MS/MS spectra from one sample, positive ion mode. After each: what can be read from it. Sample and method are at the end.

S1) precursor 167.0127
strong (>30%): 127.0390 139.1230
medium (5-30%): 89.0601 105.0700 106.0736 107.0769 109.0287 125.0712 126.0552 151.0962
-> Formula: undetermined. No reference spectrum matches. RT 10.5 min.

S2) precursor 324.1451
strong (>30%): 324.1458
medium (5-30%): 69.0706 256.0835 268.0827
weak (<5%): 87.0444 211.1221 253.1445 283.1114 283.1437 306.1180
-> Mass differences fit C4H8 to 268.0827, C5H8 to 256.0835. Low-mass fragments fit 87.0444 C4H7O2+, 69.0706 C5H9+. Formula: undetermined. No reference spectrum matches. RT 10.5 min.

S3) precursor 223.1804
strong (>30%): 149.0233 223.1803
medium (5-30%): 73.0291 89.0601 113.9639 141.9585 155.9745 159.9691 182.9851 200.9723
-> Best ion formula, uncertain: C13H23N2O+. The call may need more than this one scan. Some main peaks are unassigned, so the spectrum may be mixed. RT 10.5 min.

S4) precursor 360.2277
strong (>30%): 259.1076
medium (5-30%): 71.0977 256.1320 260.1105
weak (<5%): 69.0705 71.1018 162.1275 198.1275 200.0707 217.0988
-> Candidate ion formulas, none certain: C20H30N3O3+ (63% of fragment height). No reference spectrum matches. RT 10.4 min.

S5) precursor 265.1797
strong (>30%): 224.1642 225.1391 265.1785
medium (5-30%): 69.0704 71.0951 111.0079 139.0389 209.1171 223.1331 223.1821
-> Best ion formula, uncertain: C16H25O3+. RT 10.6 min.

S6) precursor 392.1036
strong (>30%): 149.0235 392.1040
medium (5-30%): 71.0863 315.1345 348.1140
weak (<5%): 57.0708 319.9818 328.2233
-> Mass differences fit CO2 to 348.1140. Low-mass fragments fit 71.0863 C5H11+, 57.0708 C4H9+. Formula: undetermined. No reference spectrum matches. RT 10.6 min.

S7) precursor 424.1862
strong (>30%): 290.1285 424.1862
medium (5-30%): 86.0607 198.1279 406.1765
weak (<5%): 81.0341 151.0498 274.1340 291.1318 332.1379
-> Best ion formula, uncertain: C23H26N3O5+. RT 10.6 min.
Peak formulas, by exact mass: 81.0341 C5H5O+; 86.0607 C4H8NO+; 151.0498 C7H7N2O2+; 198.1279 C14H16N+; 274.1340 C18H16N3+ (C5H10O5 lost); 290.1285 C18H16N3O+ (C5H10O4 lost); 332.1379 C20H18N3O2+ (C3H8O3 lost); 406.1765 C23H24N3O4+ (H2O lost); 424.1862 precursor

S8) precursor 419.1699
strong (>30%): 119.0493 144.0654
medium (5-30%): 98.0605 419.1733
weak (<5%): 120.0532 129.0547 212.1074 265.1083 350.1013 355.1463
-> Low-mass fragments fit 144.0654 C6H10NO3+, 98.0605 C5H8NO+. Formula: undetermined. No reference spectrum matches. RT 10.5 min.

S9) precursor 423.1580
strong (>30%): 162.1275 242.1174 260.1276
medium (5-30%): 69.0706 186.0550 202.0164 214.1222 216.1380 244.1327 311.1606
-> Low-mass fragments fit 162.1275 C11H16N+, 69.0706 C5H9+. Candidate ion formulas, none certain: C20H27N2O6S+ (97% of fragment height). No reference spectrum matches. RT 10.4 min.

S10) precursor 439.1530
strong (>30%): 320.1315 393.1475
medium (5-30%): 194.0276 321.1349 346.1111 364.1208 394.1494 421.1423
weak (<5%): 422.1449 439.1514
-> Mass differences fit H2O to 421.1423, CH2O2 to 393.1475, C2H5NO2 to 364.1208. Candidate ion formulas, none certain: C20H27N2O7S+ (79% of fragment height). If right, neutral C20H26N2O7S, [M+H]+. If C20H27N2O7S+: assigned ions: 421.1423 C20H25N2O6S+, 393.1475 C19H25N2O5S+, 364.1208 C18H22NO5S+, 346.1111 C18H20NO4S+, 320.1315 C17H22NO3S+, 194.0276 C9H8NO2S+. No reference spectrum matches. RT 10.4 min.

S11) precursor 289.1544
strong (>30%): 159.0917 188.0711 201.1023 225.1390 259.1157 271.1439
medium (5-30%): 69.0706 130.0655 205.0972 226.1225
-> Tentatively Trp-C5:0, CCCCC(=O)NC(Cc1c[nH]c2ccccc12)C(=O)O or a related isomer (C16H20N2O3, [M+H]+). RT 10.6 min.
Possible structures for C16H20N2O3 [M+H]+ (probability): Trp-C5:0, CCCCC(=O)NC(Cc1c[nH]c2ccccc12)C(=O)O, p=0.24; N-(2-methylbutanoyl)-tryptophan, CCC(C)C(=O)NC(Cc1c[nH]c2ccccc12)C(=O)O, p=0.12; 3-(1H-indol-3-yl)-2-(3-methylbutanoylamino)propanoic acid, CC(C)CC(=O)NC(Cc1c[nH]c2ccccc12)C(=O)O (in silico), p=0.10; none of these, p=0.54
Peak formulas, by exact mass: 69.0706 C5H9+; 130.0655 C9H8N+ (C7H13NO3 lost); 159.0917 C10H11N2+ (C6H10O3 lost); 188.0711 C11H10NO2+ (C5H11NO lost); 201.1023 C12H13N2O+ (C4H8O2 lost); 205.0972 C11H13N2O2+ (C5H8O lost); 225.1390 C15H17N2+ (CH2O2 + H2O lost); 226.1225 C15H16NO+ (CH5NO2 lost); 271.1439 C16H19N2O2+ (H2O lost)

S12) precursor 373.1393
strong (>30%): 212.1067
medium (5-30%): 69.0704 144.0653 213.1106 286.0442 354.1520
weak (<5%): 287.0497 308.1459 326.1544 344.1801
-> Low-mass fragments fit 144.0653 C6H10NO3+, 69.0704 C5H9+. Formula: undetermined. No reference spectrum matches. RT 10.6 min.

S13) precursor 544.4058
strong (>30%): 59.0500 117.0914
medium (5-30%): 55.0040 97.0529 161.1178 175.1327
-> Likely formula C26H54O10 ([M+NH4]+, ion C26H58NO10+). RT 10.5 min.
Possible structures for C26H54O10 [M+NH4]+ (probability): CC(O)COC(C)COC(C)COC(C)COC(C)COC(C)COC(C)COC(C)COCCO (in silico), p=0.13; CC(CO)OCC(C)OCC(C)OCC(C)OCC(C)OCC(C)OCC(C)OCC(C)OCCO (in silico), p=0.07; none of these, p=0.80
Peak formulas, by exact mass: 59.0500 C3H7O+; 117.0914 C6H13O2+; 161.1178 C8H17O3+; 175.1327 C9H19O3+

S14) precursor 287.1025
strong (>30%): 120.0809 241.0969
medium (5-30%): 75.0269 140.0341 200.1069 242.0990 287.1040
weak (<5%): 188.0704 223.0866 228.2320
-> Tentatively O=C(NC(Cc1ccccc1)C(=O)O)c1ncccc1O (C15H14N2O4, [M+H]+). Class: Carboxylic acids and derivatives. RT 10.5 min.
Possible structures for C15H14N2O4 [M+H]+ (probability): O=C(NC(Cc1ccccc1)C(=O)O)c1ncccc1O, p=0.66; none of these, p=0.34
Peak formulas, by exact mass: 120.0809 C8H10N+ (C7H5NO4 lost); 140.0341 C6H6NO3+ (C9H9NO lost); 200.1069 C13H14NO+ (C2HNO3 lost); 241.0969 C14H13N2O2+ (CH2O2 lost); 287.1040 precursor

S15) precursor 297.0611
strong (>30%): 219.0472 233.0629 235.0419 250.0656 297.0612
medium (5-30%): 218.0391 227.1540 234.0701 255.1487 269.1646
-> Best ion formula, uncertain: C14H17O3S2+. RT 10.6 min.
Peak formulas, by exact mass: 218.0391 C12H10O2S+•; 219.0472 C12H11O2S+ (C2H6OS lost); 233.0629 C13H13O2S+ (CH4OS lost); 234.0701 C13H14O2S+•; 235.0419 C12H11O3S+ (C2H6S lost); 250.0656 C13H14O3S+•; 297.0612 precursor

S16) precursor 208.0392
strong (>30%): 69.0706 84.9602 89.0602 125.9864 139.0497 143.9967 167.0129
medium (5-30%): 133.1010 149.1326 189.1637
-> Low-mass fragments fit 89.0602 C4H9O2+, 69.0706 C5H9+. Formula: undetermined. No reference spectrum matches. RT 10.5 min.

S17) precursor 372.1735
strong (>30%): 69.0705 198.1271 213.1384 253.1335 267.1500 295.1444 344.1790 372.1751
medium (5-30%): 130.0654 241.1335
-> Mass differences fit CO to 344.1790. Low-mass fragments fit 130.0654 C9H8N+, 69.0705 C5H9+. Candidate ion formulas, none certain: C20H26N3O2S+ (83% of fragment height). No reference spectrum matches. RT 10.6 min.

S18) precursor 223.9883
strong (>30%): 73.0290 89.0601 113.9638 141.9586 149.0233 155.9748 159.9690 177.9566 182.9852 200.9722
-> Likely inorganic or metal-containing ion. RT 10.5 min.

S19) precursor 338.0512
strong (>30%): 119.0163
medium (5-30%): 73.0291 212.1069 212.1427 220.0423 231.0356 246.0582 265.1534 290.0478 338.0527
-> Mass differences fit CH4S to 290.0478. Candidate ion formulas, none certain: C15H16NO4S2+ (69% of fragment height). If right, neutral C15H15NO4S2, [M+H]+. If C15H16NO4S2+: assigned ions: 290.0478 C14H12NO4S+, 246.0582 C13H12NO2S+, 220.0423 C11H10NO2S+, 212.1069 C14H14NO+, 119.0163 C4H7O2S+, 73.0291 C3H5O2+. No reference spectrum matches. RT 10.5 min.

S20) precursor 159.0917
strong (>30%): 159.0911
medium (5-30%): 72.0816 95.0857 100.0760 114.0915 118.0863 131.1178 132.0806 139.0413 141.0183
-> Best ion formula, uncertain: C10H11N2+. The call may need more than this one scan. RT 10.5 min.

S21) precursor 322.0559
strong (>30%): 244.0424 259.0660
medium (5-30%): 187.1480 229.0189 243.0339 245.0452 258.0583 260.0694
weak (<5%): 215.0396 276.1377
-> Candidate ion formulas, none certain: C15H16NO3S2+ (73% of fragment height). If right, neutral C15H15NO3S2, [M+H]+. If C15H16NO3S2+: fragment formulas: 258.0583 C14H12NO2S+, 244.0424 C13H10NO2S+. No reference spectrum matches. RT 10.5 min.

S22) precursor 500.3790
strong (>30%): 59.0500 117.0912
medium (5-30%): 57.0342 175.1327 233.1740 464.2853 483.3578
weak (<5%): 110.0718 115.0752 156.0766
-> [M+NH4]+ of C24H50O9, probably PPG (8), CC(O)COC(C)COC(C)COC(C)COC(C)COC(C)COC(C)COC(C)CO. RT 10.5 min.
Possible structures for C24H50O9 [M+NH4]+ (probability): PPG (8), CC(O)COC(C)COC(C)COC(C)COC(C)COC(C)COC(C)COC(C)CO, p=0.71; CC(O)COC(C)COC(C)COC(C)COCC(C)OCC(C)OCC(C)OCC(C)O, p=0.06; none of these, p=0.23
Peak formulas, by exact mass: 57.0342 C3H5O+; 59.0500 C3H7O+; 117.0912 C6H13O2+; 175.1327 C9H19O3+; 233.1740 C12H25O4+

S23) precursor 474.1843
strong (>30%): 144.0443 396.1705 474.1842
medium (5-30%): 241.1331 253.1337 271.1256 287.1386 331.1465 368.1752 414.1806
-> Candidate ion formulas, none certain: C27H28N3O3S+ (93% of fragment height). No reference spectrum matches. RT 10.5 min.

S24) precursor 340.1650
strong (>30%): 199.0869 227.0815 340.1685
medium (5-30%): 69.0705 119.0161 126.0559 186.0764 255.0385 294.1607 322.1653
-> Mass differences fit CH2O2 to 294.1607. Candidate ion formulas, none certain: C19H22N3O3+ (58% of fragment height). If right, neutral C19H21N3O3, [M+H]+. If C19H22N3O3+: main product ions: 294.1607 C18H20N3O+, 227.0815 C13H11N2O2+, 199.0869 C12H11N2O+, 126.0559 C6H8NO2+, 69.0705 C5H9+. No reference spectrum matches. RT 10.5 min.

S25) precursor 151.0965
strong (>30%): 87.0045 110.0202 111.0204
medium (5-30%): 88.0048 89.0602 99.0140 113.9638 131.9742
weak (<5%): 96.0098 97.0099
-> Best ion formula, uncertain: C6H15O4+. Some main peaks are unassigned, so the spectrum may be mixed. RT 10.5 min.

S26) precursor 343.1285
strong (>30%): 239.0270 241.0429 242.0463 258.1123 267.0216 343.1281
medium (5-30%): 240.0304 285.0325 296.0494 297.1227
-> Mass differences fit CH2O2 to 297.1227. Formula: undetermined. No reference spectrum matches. RT 10.6 min.

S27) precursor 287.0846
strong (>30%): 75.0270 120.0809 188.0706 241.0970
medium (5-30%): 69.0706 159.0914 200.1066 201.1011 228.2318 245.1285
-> Candidate ion formulas, none certain: C15H15N2O2S+ (74% of fragment height). If right, neutral C15H14N2O2S, [M+H]+. If C15H15N2O2S+: assigned ions: 241.0970 C14H13N2O2+, 201.1011 C12H13N2O+, 200.1066 C13H14NO+, 188.0706 C11H10NO2+, 159.0914 C10H11N2+, 120.0809 C8H10N+, 75.0270 C3H7S+, 69.0706 C5H9+. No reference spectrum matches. RT 10.4 min.

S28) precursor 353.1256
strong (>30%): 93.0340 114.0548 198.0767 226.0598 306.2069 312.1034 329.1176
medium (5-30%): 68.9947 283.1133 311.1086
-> Low-mass fragments fit 114.0548 C5H8NO2+, 93.0340 C6H5O+. Formula: undetermined. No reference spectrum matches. RT 10.4 min.

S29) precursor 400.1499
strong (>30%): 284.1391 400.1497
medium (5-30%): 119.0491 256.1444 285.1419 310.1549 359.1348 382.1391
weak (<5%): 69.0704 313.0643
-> Candidate ion formulas, none certain: C18H21F3N3O4+ (85% of fragment height). If right, neutral C18H20F3N3O4, [M+H]+. If C18H21F3N3O4+: peaks explained: 382.1391 C18H19F3N3O3+, 119.0491 C8H7O+, 69.0704 C5H9+. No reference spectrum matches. RT 10.6 min.

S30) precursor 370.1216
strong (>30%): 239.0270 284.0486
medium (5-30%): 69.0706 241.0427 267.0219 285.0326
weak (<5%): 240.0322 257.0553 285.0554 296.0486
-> Candidate ion formulas, none certain: C19H20N3O3S+ (90% of fragment height). If right, neutral C19H19N3O3S, [M+H]+. If C19H20N3O3S+: assigned ions: 285.0326 C14H9N2O3S+, 284.0486 C14H10N3O2S+, 241.0427 C13H9N2OS+, 239.0270 C13H7N2OS+, 69.0706 C5H9+. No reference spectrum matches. RT 10.6 min.

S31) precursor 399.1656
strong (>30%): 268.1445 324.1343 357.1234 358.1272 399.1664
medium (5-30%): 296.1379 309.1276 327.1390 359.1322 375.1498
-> Mass differences fit C2H5NO2 to 324.1343. Formula: undetermined. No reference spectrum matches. RT 10.5 min.

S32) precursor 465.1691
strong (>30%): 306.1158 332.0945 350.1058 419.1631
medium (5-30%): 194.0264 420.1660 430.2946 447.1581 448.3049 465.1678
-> Mass differences fit H2O to 447.1581, CH2O2 to 419.1631. Candidate ion formulas, none certain: C22H29N2O7S+ (69% of fragment height). If right, neutral C22H28N2O7S, [M+H]+. If C22H29N2O7S+: assigned ions: 447.1581 C22H27N2O6S+, 419.1631 C21H27N2O5S+, 350.1058 C17H20NO5S+, 332.0945 C17H18NO4S+, 306.1158 C16H20NO3S+, 194.0264 C9H8NO2S+. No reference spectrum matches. RT 10.5 min.

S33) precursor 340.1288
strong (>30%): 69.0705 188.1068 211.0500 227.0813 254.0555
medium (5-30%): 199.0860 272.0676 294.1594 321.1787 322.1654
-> Likely formula C18H17N3O4 ([M+H]+, ion C18H18N3O4+). RT 10.6 min.
Peak formulas, by exact mass: 69.0705 C5H9+; 188.1068 C12H14NO+ (C6H4N2O3 lost); 199.0860 C12H11N2O+ (C6H7NO3 lost); 211.0500 C12H7N2O2+ (C6H11NO2 lost); 227.0813 C13H11N2O2+ (C5H7NO2 lost); 254.0555 C13H8N3O3+ (C5H10O lost); 272.0676 C13H10N3O4+ (C5H8 lost)

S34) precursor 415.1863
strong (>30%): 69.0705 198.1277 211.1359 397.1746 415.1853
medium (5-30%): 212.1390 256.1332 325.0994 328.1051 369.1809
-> Likely formula C22H26N2O6 ([M+H]+, ion C22H27N2O6+). RT 10.5 min.
Peak formulas, by exact mass: 69.0705 C5H9+; 198.1277 C14H16N+; 211.1359 C15H17N+•; 256.1332 C16H18NO2+ (C6H9NO4 lost); 328.1051 C17H16N2O5+•; 369.1809 C21H25N2O4+ (CH2O2 lost); 397.1746 C22H25N2O5+ (H2O lost); 415.1853 precursor

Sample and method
Organisms in the study include: Maribacter ulvicola strain DSM 15366, Algoriphagus sp. PR1, Zobellia uliginosa, Labrenzia sp. 011
Sample: medium: marine broth; extract: SPE with methanol steps (20, 50, 100%)
Study: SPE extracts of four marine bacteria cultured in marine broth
